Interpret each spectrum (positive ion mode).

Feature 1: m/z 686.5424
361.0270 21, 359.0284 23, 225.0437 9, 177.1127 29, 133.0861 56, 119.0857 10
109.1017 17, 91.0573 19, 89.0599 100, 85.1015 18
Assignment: C35H76NO11+; most likely C35H72O11 as [M+NH4]+. No structure assigned. Confidence 0.87. Elutes at 11.5 min.
Candidates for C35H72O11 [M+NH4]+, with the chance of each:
CCCCCCCCCCCCCCCOCCOCCOCCOCCOCCOCCOCCOCCOCCOCCO (0.22)
something else (0.78)
Peak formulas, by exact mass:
85.1015 C6H13+
89.0599 C4H9O2+
109.1017 C8H13+
119.0857 C9H11+
133.0861 C6H13O3+
177.1127 C8H17O4+

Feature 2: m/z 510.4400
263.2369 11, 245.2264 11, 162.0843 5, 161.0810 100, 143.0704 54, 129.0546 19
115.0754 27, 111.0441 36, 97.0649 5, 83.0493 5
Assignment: Low-mass fragments fit 161.0810 C7H13O4+, 143.0704 C7H11O3+, 129.0546 C6H9O3+, 115.0754 C6H11O2+, 111.0441 C6H7O2+, 97.0649 C6H9O+, 83.0493 C5H7O+. Elutes at 11.5 min.

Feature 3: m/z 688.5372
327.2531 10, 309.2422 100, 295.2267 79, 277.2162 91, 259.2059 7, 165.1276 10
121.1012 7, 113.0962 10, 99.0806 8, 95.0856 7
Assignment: Candidate ion formulas, none certain: C38H74NO9+ (score 0.76, explains 94%). The first would be C38H73NO9 as [M+H]+. Assuming C38H74NO9+: main product ions: 327.2531 C19H35O4+, 309.2422 C19H33O3+, 295.2267 C18H31O3+, 277.2162 C18H29O2+, 259.2059 C18H27O+, 165.1276 C11H17O+, 121.1012 C9H13+, 113.0962 C7H13O+, 99.0806 C6H11O+, 95.0856 C7H11+. Elutes at 11.5 min.

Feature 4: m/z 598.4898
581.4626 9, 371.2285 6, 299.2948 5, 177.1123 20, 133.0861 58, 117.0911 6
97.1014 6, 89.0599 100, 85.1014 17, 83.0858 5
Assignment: Tentatively CCCCCCCCCCCCCCCOCCOCCOCCOCCOCCOCCOCCOCCO or a related isomer (C31H64O9, [M+NH4]+). Likely class: Organooxygen compounds. Confidence 0.68. Elutes at 11.5 min.
Candidates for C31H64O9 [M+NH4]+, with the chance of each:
CCCCCCCCCCCCCCCOCCOCCOCCOCCOCCOCCOCCOCCO (0.68)
something else (0.32)
Peak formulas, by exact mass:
83.0858 C6H11+
85.1014 C6H13+
97.1014 C7H13+
117.0911 C6H13O2+
299.2948 C19H39O2+
371.2285 C16H35O9+
581.4626 C31H65O9+ (loss of NH3)

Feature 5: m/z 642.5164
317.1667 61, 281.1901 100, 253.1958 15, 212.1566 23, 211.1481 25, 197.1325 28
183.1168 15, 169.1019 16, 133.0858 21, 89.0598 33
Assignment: C33H72NO10+; most likely C33H68O10 as [M+NH4]+. No structure assigned. Likely class: Organooxygen compounds. A better scan would help confirm this. Confidence 0.91. Elutes at 11.6 min.
Candidates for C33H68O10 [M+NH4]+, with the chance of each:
CCCCCCCCCCCCCCCOCCOCCOCCOCCOCCOCCOCCOCCOCCO (0.46)
something else (0.54)
Peak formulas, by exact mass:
89.0598 C4H9O2+
133.0858 C6H13O3+
169.1019 C13H13+
183.1168 C14H15+
197.1325 C15H17+
211.1481 C16H19+
212.1566 C16H20+•
253.1958 C19H25+
281.1901 C20H25O+

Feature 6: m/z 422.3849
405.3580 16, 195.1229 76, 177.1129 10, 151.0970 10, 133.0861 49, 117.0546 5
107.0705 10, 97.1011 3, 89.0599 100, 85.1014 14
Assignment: Losses from the precursor: NH3 to 405.3580. Low-mass fragments fit 133.0861 C6H13O3+, 107.0705 C4H11O3+, 89.0599 C4H9O2+, 85.1014 C6H13+. Commonly read as 133.0861 (polyethylene glycol unit), 89.0599 (polyethylene glycol unit), though other structures fit. Elutes at 11.6 min.

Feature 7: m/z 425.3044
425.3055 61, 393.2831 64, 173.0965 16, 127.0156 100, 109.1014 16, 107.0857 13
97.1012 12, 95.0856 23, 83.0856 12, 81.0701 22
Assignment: Best ion formula, uncertain: C28H41O3+. This spectrum alone may not be enough to confirm it. Elutes at 11.6 min.

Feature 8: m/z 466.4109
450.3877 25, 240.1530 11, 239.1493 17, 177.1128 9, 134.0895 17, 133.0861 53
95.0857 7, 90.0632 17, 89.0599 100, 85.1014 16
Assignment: Tentatively CCCCCCCCCCCCCCCOCCOCCOCCOCCOCCO or a related isomer (C25H52O6, [M+NH4]+). Likely class: Organooxygen compounds. Confidence 0.51. Elutes at 11.6 min.
Candidates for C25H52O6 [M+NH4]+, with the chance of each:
CCCCCCCCCCCCCCCOCCOCCOCCOCCOCCO (0.51)
something else (0.49)
Peak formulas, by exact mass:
85.1014 C6H13+
95.0857 C7H11+
239.1493 C10H23O6+

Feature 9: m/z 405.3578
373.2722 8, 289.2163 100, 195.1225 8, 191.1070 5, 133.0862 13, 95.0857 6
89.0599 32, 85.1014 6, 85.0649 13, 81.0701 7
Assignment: C23H49O5+; most likely C23H48O5 as [M+H]+. No structure assigned. Much of the strong signal is not assigned to this ion. Elutes at 11.6 min.

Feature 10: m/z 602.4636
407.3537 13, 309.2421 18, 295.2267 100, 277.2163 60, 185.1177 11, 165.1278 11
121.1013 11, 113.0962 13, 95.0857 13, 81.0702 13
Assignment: Best ion formula, uncertain: C33H64NO8+. Confidence 0.75. Elutes at 11.6 min.
Peak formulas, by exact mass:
81.0702 C6H9+
95.0857 C7H11+
113.0962 C7H13O+
121.1013 C9H13+
165.1278 C11H17O+
185.1177 C10H17O3+
277.2163 C18H29O2+
295.2267 C18H31O3+
309.2421 C19H33O3+
407.3537 C26H47O3+ (loss of C7H17NO5)

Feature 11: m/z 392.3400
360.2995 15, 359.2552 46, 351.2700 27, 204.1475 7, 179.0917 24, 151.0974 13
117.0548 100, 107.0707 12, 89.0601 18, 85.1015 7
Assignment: Low-mass fragments fit 117.0548 C5H9O3+, 107.0707 C4H11O3+, 89.0601 C4H9O2+, 85.1015 C6H13+. Commonly read as 89.0601 (polyethylene glycol unit), though other structures fit. Elutes at 11.6 min.

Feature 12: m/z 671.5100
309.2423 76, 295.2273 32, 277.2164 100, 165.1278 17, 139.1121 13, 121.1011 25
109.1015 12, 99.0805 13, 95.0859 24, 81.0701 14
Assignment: Candidate ion formulas, none certain: C38H71O9+ (score 0.84, explains 100%). The first would be C38H70O9 as [M+H]+. Assuming C38H71O9+: peaks explained: 309.2423 C19H33O3+, 295.2273 C18H31O3+, 277.2164 C18H29O2+, 165.1278 C11H17O+, 139.1121 C9H15O+, 121.1011 C9H13+, 109.1015 C8H13+, 99.0805 C6H11O+, 95.0859 C7H11+, 81.0701 C6H9+. Elutes at 11.6 min.

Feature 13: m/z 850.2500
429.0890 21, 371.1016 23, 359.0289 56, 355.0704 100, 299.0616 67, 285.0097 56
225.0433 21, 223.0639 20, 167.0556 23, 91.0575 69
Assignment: Likely siloxane background ion. Confidence 0.95. Elutes at 11.6 min.

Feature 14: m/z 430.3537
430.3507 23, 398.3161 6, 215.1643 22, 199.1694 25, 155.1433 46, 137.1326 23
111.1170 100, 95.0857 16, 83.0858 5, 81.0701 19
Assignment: Best ion formula, uncertain: C24H48NO5+. Confidence 0.54. Elutes at 11.6 min.
Peak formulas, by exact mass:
81.0701 C6H9+
83.0858 C6H11+
95.0857 C7H11+
111.1170 C8H15+
137.1326 C10H17+
155.1433 C10H19O+
199.1694 C12H23O2+
215.1643 C12H23O3+
430.3507 precursor

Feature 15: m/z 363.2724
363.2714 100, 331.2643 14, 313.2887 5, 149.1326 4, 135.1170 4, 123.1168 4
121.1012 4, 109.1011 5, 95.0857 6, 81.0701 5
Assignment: Low-mass fragments fit 149.1326 C11H17+, 135.1170 C10H15+, 123.1168 C9H15+, 121.1012 C9H13+, 109.1011 C8H13+, 95.0857 C7H11+, 81.0701 C6H9+. Elutes at 11.6 min.

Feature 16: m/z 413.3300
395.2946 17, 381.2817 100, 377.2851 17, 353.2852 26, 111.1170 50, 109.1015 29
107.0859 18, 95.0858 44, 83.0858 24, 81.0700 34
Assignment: Low-mass fragments fit 111.1170 C8H15+, 109.1015 C8H13+, 107.0859 C8H11+, 95.0858 C7H11+, 83.0858 C6H11+, 81.0700 C6H9+. Elutes at 11.6 min.

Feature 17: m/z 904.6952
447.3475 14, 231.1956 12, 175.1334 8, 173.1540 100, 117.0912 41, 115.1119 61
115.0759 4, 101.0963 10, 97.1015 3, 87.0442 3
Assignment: Best ion formula, uncertain: C46H98NO15+. Confidence 0.66. Elutes at 11.7 min.
Candidates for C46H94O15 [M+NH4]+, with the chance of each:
CCCCOCC(C)OCC(C)OCC(C)OCC(C)OCC(C)OCC(C)OCC(C)OCC(C)OCC(C)OCC(C)OCC(C)OCC(C)OCC(C)OCC(C)O (0.43)
CCCCOC(C)COC(C)COC(C)COC(C)COC(C)COC(C)COC(C)COC(C)COC(C)COC(C)COC(C)COC(C)COC(C)COC(C)CO (0.09)
something else (0.48)
Peak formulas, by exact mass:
101.0963 C6H13O+
115.1119 C7H15O+
117.0912 C6H13O2+
173.1540 C10H21O2+
175.1334 C9H19O3+
231.1956 C13H27O3+
447.3475 C28H47O4+

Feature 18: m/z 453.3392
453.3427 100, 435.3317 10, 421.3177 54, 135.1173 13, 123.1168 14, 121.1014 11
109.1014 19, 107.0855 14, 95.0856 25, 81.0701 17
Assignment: Low-mass fragments fit 135.1173 C10H15+, 123.1168 C9H15+, 121.1014 C9H13+, 109.1014 C8H13+, 107.0855 C8H11+, 95.0856 C7H11+, 81.0701 C6H9+. Elutes at 11.7 min.

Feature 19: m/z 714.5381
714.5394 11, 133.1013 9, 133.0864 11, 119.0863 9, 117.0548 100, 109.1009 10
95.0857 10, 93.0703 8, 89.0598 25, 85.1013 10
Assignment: Low-mass fragments fit 133.1013 C10H13+, 133.0864 C6H13O3+, 119.0863 C9H11+, 117.0548 C5H9O3+, 109.1009 C8H13+, 95.0857 C7H11+, 93.0703 C7H9+, 89.0598 C4H9O2+, 85.1013 C6H13+. Commonly read as 89.0598 (polyethylene glycol unit), though other structures fit. Elutes at 11.7 min.

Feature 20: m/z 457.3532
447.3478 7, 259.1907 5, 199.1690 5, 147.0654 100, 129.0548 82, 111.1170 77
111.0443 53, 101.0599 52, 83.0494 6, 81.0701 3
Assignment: C26H49O6+; most likely C26H48O6 as [M+H]+. No structure assigned. Likely class: Fatty Acyls. Confidence 0.78. Elutes at 11.7 min.
Peak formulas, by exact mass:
83.0494 C5H7O+
101.0599 C5H9O2+
111.0443 C6H7O2+
111.1170 C8H15+
129.0548 C6H9O3+
147.0654 C6H11O4+
199.1690 C12H23O2+
259.1907 C14H27O4+ (loss of C12H22O2)

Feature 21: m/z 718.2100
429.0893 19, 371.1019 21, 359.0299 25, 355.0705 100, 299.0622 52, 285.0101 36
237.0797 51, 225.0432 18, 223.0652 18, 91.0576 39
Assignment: Likely siloxane background ion. Confidence 0.95. Elutes at 11.7 min.

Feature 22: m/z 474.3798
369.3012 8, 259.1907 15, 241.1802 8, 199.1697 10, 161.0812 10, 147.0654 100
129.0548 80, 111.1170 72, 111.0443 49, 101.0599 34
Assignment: C26H52NO6+; most likely C26H48O6 as [M+NH4]+. No structure assigned. Likely class: Fatty Acyls. Confidence 0.83. Elutes at 11.7 min.
Peak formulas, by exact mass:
101.0599 C5H9O2+
111.0443 C6H7O2+
111.1170 C8H15+
129.0548 C6H9O3+
147.0654 C6H11O4+
161.0812 C7H13O4+
199.1697 C12H23O2+
241.1802 C14H25O3+
259.1907 C14H27O4+
369.3012 C22H41O4+ (loss of C4H11NO2)

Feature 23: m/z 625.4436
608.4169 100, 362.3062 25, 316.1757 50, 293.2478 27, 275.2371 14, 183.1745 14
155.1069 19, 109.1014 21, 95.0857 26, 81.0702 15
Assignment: C34H61N2O8+; most likely C34H57NO8 as [M+NH4]+. No structure assigned. Confidence 0.78. Elutes at 11.7 min.
Peak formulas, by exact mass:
81.0702 C6H9+
95.0857 C7H11+
109.1014 C8H13+
155.1069 C9H15O2+
183.1745 C12H23O+
275.2371 C19H31O+
293.2478 C19H33O2+
316.1757 C15H26NO6+
362.3062 C23H40NO2+
608.4169 C34H58NO8+ (loss of NH3)

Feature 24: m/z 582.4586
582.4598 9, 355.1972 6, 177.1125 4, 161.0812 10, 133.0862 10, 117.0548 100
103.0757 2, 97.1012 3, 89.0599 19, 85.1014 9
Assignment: Likely CCCCCCCCCCCCCCCOCCOCCOCCOCCOCCOCCOCC(=O)OC or a close isomer (C30H60O9, [M+NH4]+). Likely class: Carboxylic acids and derivatives. Confidence 0.72. Elutes at 11.7 min.
Candidates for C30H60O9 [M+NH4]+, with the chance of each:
CCCCCCCCCCCCCCCOCCOCCOCCOCCOCCOCCOCC(=O)OC (0.72)
something else (0.28)
Peak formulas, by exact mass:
85.1014 C6H13+
89.0599 C4H9O2+
117.0548 C5H9O3+
133.0862 C6H13O3+
161.0812 C7H13O4+
355.1972 C15H31O9+
582.4598 precursor

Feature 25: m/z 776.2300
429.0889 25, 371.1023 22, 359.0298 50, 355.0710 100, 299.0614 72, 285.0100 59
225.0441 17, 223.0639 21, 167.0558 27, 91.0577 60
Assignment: Likely siloxane background ion. Confidence 0.95. Elutes at 11.7 min.

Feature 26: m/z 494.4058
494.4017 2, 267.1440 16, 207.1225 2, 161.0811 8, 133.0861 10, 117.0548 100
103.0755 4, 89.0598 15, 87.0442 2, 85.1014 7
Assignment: Tentatively CCCCCCCCCCCCCCCOCCOCCOCCOCCOCC(=O)OC or a related isomer (C26H52O7, [M+NH4]+). Confidence 0.70. Elutes at 11.7 min.
Candidates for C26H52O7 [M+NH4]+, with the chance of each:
CCCCCCCCCCCCCCCOCCOCCOCCOCCOCC(=O)OC (0.70)
something else (0.30)
Peak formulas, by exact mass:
85.1014 C6H13+
103.0755 C5H11O2+
117.0548 C5H9O3+
161.0811 C7H13O4+
267.1440 C11H23O7+
494.4017 precursor

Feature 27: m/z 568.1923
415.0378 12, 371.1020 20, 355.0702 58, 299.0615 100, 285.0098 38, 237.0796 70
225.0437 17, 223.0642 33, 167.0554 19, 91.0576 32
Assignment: Likely siloxane background ion. Confidence 0.95. Elutes at 11.8 min.

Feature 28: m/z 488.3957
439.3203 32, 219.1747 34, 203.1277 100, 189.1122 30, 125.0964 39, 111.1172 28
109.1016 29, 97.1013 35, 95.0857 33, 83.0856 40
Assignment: C27H54NO6+; most likely C27H50O6 as [M+NH4]+. No structure assigned. Confidence 0.76. Elutes at 11.8 min.
Peak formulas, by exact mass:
83.0856 C6H11+
95.0857 C7H11+
97.1013 C7H13+
109.1016 C8H13+
111.1172 C8H15+
125.0964 C8H13O+
189.1122 C9H17O4+
203.1277 C10H19O4+
219.1747 C15H23O+

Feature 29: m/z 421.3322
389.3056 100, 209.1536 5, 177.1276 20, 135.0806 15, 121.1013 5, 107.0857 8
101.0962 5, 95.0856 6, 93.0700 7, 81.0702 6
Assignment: C26H45O4+; most likely C26H44O4 as [M+H]+. No structure assigned. Confidence 0.71. Elutes at 11.8 min.
Peak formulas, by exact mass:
81.0702 C6H9+
93.0700 C7H9+
95.0856 C7H11+
101.0962 C6H13O+
107.0857 C8H11+
121.1013 C9H13+
135.0806 C9H11O+
177.1276 C12H17O+
209.1536 C13H21O2+
389.3056 C25H41O3+ (loss of CH4O)

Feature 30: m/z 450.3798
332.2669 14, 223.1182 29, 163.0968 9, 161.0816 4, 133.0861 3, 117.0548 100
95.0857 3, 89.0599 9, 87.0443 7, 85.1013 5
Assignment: Likely methyl 2-[2-[2-(2-pentadecoxyethoxy)ethoxy]ethoxy]acetate, CCCCCCCCCCCCCCCOCCOCCOCCOCC(=O)OC or a close isomer (C24H48O6, [M+NH4]+). Confidence 0.71. Elutes at 11.8 min.
Candidates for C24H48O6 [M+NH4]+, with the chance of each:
methyl 2-[2-[2-(2-pentadecoxyethoxy)ethoxy]ethoxy]acetate, CCCCCCCCCCCCCCCOCCOCCOCCOCC(=O)OC (0.71)
something else (0.29)
Peak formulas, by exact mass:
85.1013 C6H13+
87.0443 C4H7O2+
117.0548 C5H9O3+
163.0968 C7H15O4+
223.1182 C9H19O6+

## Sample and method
Source given for the study: environmental samples
Instrument: Q Exactive
Material: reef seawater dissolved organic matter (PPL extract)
Setting: coral reef, Moorea
Extract: solid-phase extraction (PPL)
Title: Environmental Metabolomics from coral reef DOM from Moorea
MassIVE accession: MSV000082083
